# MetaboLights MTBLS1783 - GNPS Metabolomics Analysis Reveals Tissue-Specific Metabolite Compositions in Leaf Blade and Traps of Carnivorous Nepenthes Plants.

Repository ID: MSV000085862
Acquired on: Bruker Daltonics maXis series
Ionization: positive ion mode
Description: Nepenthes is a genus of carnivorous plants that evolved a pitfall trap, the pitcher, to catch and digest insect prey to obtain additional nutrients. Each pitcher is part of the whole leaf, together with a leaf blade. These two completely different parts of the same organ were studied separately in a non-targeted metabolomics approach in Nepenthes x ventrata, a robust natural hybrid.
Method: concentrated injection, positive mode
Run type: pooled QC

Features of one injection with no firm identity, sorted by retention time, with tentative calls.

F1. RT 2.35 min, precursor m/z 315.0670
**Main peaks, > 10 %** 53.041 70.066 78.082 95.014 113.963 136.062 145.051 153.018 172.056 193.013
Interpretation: Fragments with one fitting formula: 145.051 C7H5N4+, 136.062 C5H6N5+. Often a marker: 136.062 (protonated adenine); isomers are possible.

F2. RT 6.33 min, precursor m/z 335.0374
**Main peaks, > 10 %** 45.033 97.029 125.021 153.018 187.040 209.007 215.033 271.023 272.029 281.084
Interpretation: Likely formula C15H10O9 ([M+H]+, ion C15H11O9+). This scan alone may not settle the call. Confidence 0.72.
Peak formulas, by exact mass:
97.029 C5H5O2+
153.018 C7H5O4+ (loss of C8H6O5)
187.040 C11H7O3+ (loss of C4H4O6)
209.007 C9H5O6+ (loss of C6H6O3)
215.033 C12H7O4+ (loss of C3H4O5)

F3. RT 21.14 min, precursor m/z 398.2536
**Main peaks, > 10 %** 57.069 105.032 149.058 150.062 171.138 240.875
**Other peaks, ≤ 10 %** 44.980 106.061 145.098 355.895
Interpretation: Fragments with one fitting formula: 171.138 C10H19O2+.
